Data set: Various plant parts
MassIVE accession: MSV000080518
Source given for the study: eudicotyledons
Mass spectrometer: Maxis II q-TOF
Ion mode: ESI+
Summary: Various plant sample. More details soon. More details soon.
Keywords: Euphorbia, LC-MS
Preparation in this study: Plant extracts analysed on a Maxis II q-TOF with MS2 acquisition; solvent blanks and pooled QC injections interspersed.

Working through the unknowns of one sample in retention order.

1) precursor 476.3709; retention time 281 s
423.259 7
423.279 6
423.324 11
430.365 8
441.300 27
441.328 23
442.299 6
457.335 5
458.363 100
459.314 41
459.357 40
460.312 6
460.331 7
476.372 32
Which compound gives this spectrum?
Tentative composition C29H50NO4+. This scan alone may not settle the call.

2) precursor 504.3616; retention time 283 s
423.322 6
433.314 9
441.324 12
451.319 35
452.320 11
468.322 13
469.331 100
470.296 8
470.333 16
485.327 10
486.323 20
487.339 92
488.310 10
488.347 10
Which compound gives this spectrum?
Likely formula C30H46O5 ([M+NH4]+, ion C30H50NO5+). This scan alone may not settle the call. Estimated probability 0.78.
Annotated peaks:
  423.322 = C29H43O2+ (loss of CH7NO3)
  433.314 = C30H41O2+ (loss of H9NO3)
  451.319 = C30H43O3+ (loss of 2 H2O + NH3)
  469.331 = C30H45O4+ (loss of H2O + NH3)
  487.339 = C30H47O5+ (loss of NH3)

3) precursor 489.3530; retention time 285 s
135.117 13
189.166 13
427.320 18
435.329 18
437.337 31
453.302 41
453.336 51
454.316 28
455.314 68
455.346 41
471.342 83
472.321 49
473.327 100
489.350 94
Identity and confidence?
Mass differences fit H2O to 471.342, H2O + NH3 to 454.316. Formula candidates: C25H49N2O7+, score 0.68. The first would be C25H48N2O7 as [M+H]+. If C25H49N2O7+: assigned ions: 473.327 C24H45N2O7+, 472.321 C25H46NO7+, 471.342 C25H47N2O6+, 455.314 C24H43N2O6+, 454.316 C25H44NO6+, 453.336 C25H45N2O5+, 435.329 C23H47O7+, 427.320 C23H43N2O5+.

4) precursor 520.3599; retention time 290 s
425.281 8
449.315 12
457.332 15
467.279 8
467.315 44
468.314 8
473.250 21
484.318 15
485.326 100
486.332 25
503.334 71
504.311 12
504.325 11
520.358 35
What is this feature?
Mass differences fit NH3 to 503.334, H2O + NH3 to 485.326. Formula candidates: C28H51NNaO6+, score 0.08.

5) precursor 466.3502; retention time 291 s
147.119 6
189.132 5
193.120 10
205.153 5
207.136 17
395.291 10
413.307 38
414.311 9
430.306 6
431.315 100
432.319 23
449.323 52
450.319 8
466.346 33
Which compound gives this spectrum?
Likely formula C27H44O5 ([M+NH4]+, ion C27H48NO5+). Estimated probability 0.81.
Annotated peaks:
  193.120 = C12H17O2+
  207.136 = C13H19O2+
  395.291 = C27H39O2+ (loss of H9NO3)
  413.307 = C27H41O3+ (loss of 2 H2O + NH3)
  431.315 = C27H43O4+ (loss of H2O + NH3)
  449.323 = C27H45O5+ (loss of NH3)
  450.319 = C26H44NO5+ (loss of CH4)

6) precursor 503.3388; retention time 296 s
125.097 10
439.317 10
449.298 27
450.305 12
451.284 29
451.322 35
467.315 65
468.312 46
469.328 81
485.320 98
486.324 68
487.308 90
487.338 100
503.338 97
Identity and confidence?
Tentative composition C30H47O6+.

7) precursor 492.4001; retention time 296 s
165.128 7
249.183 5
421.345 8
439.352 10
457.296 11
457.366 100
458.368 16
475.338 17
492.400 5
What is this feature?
Tentative composition C30H52NO4+. The selected precursor is its M+2 isotope peak.

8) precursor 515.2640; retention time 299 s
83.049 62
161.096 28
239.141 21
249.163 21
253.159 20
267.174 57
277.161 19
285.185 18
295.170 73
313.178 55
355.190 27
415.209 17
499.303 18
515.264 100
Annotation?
Tentative composition C29H39O8+. Class: Prenol lipids. Estimated probability 0.80.
Annotated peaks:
  83.049 = C5H7O+
  161.096 = C11H13O+
  239.141 = C17H19O+
  249.163 = C19H21+
  253.159 = C18H21O+
  267.174 = C19H23O+
  285.185 = C19H25O2+
  295.170 = C20H23O2+
  313.178 = C20H25O3+
  355.190 = C22H27O4+
  415.209 = C24H31O6+
  515.264 = precursor

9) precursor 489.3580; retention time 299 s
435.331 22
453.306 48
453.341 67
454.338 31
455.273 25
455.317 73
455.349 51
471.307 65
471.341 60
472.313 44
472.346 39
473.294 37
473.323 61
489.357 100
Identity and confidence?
Tentative composition C30H49O5+. This scan alone may not settle the call. Estimated probability 0.85.
Annotated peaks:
  453.341 = C30H45O3+ (loss of 2 H2O)
  455.317 = C29H43O4+ (loss of CH6O)
  471.341 = C30H47O4+ (loss of H2O)
  473.323 = C29H45O5+ (loss of CH4)
  489.357 = precursor

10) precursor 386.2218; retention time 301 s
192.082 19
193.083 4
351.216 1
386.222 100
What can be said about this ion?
Likely formula C25H27N3O ([M+H]+, ion C25H28N3O+). Estimated probability 0.71.
Ranked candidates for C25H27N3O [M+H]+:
  CCCCC1=NC2(CCCC2)C(=O)N1Cc1ccc(-c2ccccc2C#N)cc1 26%
  CCCCc1nc(CCC)cc(=O)n1Cc1ccc(-c2ccccc2C#N)cc1 4%
  something else 70%
Annotated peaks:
  192.082 = C14H10N+
  386.222 = precursor

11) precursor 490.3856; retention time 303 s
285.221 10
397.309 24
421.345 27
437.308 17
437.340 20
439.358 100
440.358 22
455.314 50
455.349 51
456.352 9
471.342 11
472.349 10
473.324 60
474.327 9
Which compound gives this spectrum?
The ion is C30H52NO4+. This scan alone may not settle the call.

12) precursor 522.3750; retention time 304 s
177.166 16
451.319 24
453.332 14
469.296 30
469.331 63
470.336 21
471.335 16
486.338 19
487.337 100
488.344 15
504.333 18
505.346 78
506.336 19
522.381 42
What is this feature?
Likely formula C30H48O6 ([M+NH4]+, ion C30H52NO6+). This scan alone may not settle the call. Estimated probability 0.83.
Annotated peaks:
  451.319 = C30H43O3+ (loss of H9NO3)
  469.331 = C30H45O4+ (loss of 2 H2O + NH3)
  487.337 = C30H47O5+ (loss of H2O + NH3)
  505.346 = C30H49O6+ (loss of NH3)
  522.381 = precursor

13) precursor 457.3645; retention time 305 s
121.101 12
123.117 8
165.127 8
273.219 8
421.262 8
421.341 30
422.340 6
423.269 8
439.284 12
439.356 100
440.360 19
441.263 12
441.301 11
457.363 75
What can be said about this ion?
Tentative composition C30H49O3+. Estimated probability 0.81.
Annotated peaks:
  165.127 = C11H17O+
  273.219 = C19H29O+
  421.341 = C30H45O+ (loss of 2 H2O)
  439.356 = C30H47O2+ (loss of H2O)
  457.363 = precursor

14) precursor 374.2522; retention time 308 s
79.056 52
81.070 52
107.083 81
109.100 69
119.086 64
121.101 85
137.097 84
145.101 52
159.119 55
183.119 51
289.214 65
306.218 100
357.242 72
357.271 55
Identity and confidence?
Tentative composition C19H36NO6+. This scan alone may not settle the call. Estimated probability 0.79.
Annotated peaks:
  79.056 = C6H7+
  81.070 = C6H9+
  109.100 = C8H13+
  119.086 = C9H11+
  137.097 = C9H13O+
  145.101 = C11H13+

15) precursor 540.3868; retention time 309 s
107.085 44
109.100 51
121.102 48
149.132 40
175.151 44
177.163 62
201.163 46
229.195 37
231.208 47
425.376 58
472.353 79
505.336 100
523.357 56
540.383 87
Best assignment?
The ion is C30H54NO7+. This scan alone may not settle the call. Estimated probability 0.91.
Annotated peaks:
  107.085 = C8H11+
  109.100 = C8H13+
  177.163 = C13H21+
  201.163 = C15H21+
  229.195 = C17H25+
  231.208 = C17H27+
  523.357 = C30H51O7+ (loss of NH3)
  540.383 = precursor

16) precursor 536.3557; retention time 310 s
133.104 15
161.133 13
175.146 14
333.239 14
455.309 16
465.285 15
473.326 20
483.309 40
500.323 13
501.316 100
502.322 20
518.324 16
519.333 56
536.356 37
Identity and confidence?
Likely formula C30H46O7 ([M+NH4]+, ion C30H50NO7+). This scan alone may not settle the call. Estimated probability 0.90.
Annotated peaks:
  175.146 = C13H19+
  333.239 = C21H33O3+
  455.309 = C29H43O4+ (loss of CH7NO3)
  465.285 = C26H41O7+ (loss of C4H9N)
  473.326 = C29H45O5+ (loss of CH5NO2)
  483.309 = C30H43O5+ (loss of 2 H2O + NH3)
  501.316 = C30H45O6+ (loss of H2O + NH3)
  519.333 = C30H47O7+ (loss of NH3)
  536.356 = precursor

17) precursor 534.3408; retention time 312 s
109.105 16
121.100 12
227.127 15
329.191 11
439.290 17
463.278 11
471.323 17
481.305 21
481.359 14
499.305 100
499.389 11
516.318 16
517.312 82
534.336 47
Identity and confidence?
Tentative composition C30H48NO7+. This scan alone may not settle the call. Estimated probability 0.81.
Ranked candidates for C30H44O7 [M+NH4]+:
  Ganoderic acid A, CC(CC(=O)CC(C)C1CC(O)C2(C)C3=C(C(=O)CC12C)C1(C)CCC(=O)C(C)(C)C1CC3O)C(=O)O 17%
  something else 83%
Annotated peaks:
  227.127 = C12H19O4+
  463.278 = C30H39O4+ (loss of H9NO3)
  499.305 = C30H43O6+ (loss of H2O + NH3)
  517.312 = C30H45O7+ (loss of NH3)
  534.336 = precursor

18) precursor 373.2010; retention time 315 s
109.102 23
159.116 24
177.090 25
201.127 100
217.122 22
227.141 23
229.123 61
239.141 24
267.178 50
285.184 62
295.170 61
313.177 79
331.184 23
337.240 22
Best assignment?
Tentative composition C22H29O5+. Estimated probability 0.84.
Annotated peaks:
  109.102 = C8H13+
  159.116 = C12H15+
  177.090 = C11H13O2+
  201.127 = C14H17O+
  217.122 = C14H17O2+
  227.141 = C16H19O+
  229.123 = C15H17O2+
  239.141 = C17H19O+
  285.184 = C19H25O2+ (loss of C3H4O3)
  295.170 = C20H23O2+ (loss of C2H6O3)
  313.177 = C20H25O3+ (loss of C2H4O2)

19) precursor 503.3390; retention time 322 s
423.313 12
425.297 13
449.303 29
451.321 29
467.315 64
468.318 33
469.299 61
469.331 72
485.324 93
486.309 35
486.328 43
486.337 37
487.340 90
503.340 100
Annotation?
Tentative composition C30H47O6+. Estimated probability 0.54.
Annotated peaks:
  423.313 = C25H43O5+ (loss of C5H4O)
  449.303 = C30H41O3+ (loss of 3 H2O)
  467.315 = C30H43O4+ (loss of 2 H2O)
  469.299 = C29H41O5+ (loss of CH6O)
  485.324 = C30H45O5+ (loss of H2O)
  503.340 = precursor

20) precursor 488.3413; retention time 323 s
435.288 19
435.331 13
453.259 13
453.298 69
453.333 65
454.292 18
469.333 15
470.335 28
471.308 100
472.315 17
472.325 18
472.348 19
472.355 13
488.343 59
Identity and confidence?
Tentative composition C30H47O5+. The selected precursor is its M+1 isotope peak. Estimated probability 0.64.

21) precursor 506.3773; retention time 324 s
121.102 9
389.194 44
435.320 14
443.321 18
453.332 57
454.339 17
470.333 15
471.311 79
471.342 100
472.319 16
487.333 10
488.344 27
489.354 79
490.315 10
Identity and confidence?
Tentative composition C30H52NO5+. This scan alone may not settle the call. Estimated probability 0.69.
Annotated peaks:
  435.320 = C30H43O2+ (loss of H9NO3)
  453.332 = C30H45O3+ (loss of 2 H2O + NH3)
  471.342 = C30H47O4+ (loss of H2O + NH3)
  489.354 = C30H49O5+ (loss of NH3)

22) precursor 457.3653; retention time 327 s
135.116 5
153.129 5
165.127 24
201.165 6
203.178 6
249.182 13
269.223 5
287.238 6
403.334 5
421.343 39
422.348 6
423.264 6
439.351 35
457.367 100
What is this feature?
Likely formula C30H48O3 ([M+H]+, ion C30H49O3+). Estimated probability 0.85.
Annotated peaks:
  165.127 = C11H17O+
  201.165 = C15H21+
  249.182 = C16H25O2+
  269.223 = C20H29+
  287.238 = C20H31O+
  403.334 = C30H43+ (loss of 3 H2O)
  421.343 = C30H45O+ (loss of 2 H2O)
  439.351 = C30H47O2+ (loss of H2O)
  457.367 = precursor

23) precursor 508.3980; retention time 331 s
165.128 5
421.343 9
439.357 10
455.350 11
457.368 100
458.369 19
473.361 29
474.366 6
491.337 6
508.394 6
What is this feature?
Likely formula C30H50O5 ([M+NH4]+, ion C30H54NO5+).

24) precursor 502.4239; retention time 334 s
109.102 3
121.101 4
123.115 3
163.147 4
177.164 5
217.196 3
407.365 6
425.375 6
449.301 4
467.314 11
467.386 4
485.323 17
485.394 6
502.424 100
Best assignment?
Tentative composition C32H56NO3+. This ion alone may not settle the call. Estimated probability 0.64.
Annotated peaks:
  109.102 = C8H13+
  177.164 = C13H21+
  217.196 = C16H25+
  407.365 = C30H47+ (loss of C2H9NO3)
  425.375 = C30H49O+ (loss of C2H7NO2)
  467.386 = C32H51O2+ (loss of H2O + NH3)
  485.394 = C32H53O3+ (loss of NH3)
  502.424 = precursor

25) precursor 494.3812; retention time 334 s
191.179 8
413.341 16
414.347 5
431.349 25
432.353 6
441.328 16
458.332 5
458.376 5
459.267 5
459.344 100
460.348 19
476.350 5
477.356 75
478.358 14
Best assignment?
Mass differences fit NH3 to 477.356, H2O + NH3 to 459.344. Formula candidates: C27H53NNaO5+, score 0.10.

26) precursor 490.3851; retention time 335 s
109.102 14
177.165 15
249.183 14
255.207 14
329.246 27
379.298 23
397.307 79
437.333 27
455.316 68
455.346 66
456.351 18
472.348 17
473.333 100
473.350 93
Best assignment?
Tentative composition C30H52NO4+. This scan alone may not settle the call.

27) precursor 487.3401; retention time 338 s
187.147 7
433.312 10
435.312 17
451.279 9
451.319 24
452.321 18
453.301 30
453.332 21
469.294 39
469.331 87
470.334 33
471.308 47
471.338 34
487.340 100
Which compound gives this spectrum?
Tentative composition C30H47O5+. Estimated probability 0.82.
Annotated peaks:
  187.147 = C14H19+
  433.312 = C30H41O2+ (loss of 3 H2O)
  435.312 = C26H43O5+ (loss of C4H4)
  451.319 = C30H43O3+ (loss of 2 H2O)
  453.301 = C29H41O4+ (loss of CH6O)
  469.331 = C30H45O4+ (loss of H2O)
  471.308 = C29H43O5+ (loss of CH4)
  487.340 = precursor

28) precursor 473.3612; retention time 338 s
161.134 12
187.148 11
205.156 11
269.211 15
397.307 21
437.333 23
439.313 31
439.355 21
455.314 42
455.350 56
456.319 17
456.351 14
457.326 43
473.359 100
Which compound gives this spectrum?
Tentative composition C30H49O4+. Estimated probability 0.78.
Annotated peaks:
  187.148 = C14H19+
  205.156 = C14H21O+
  269.211 = C16H29O3+
  397.307 = C27H41O2+ (loss of C3H8O2)
  455.350 = C30H47O3+ (loss of H2O)
  457.326 = C29H45O4+ (loss of CH4)
  473.359 = precursor

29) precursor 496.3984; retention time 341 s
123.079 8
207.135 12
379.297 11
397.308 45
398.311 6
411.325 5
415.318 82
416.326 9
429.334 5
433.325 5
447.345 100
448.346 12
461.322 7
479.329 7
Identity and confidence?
Likely formula C29H50O5 ([M+NH4]+, ion C29H54NO5+). Estimated probability 0.82.
Annotated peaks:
  123.079 = C8H11O+
  207.135 = C13H19O2+
  379.297 = C27H39O+
  397.308 = C27H41O2+ (loss of C2H13NO3)
  411.325 = C28H43O2+ (loss of CH11NO3)
  415.318 = C27H43O3+ (loss of C2H11NO2)
  429.334 = C28H45O3+ (loss of CH9NO2)
  433.325 = C27H45O4+ (loss of C2H9NO)
  447.345 = C28H47O4+ (loss of CH7NO)
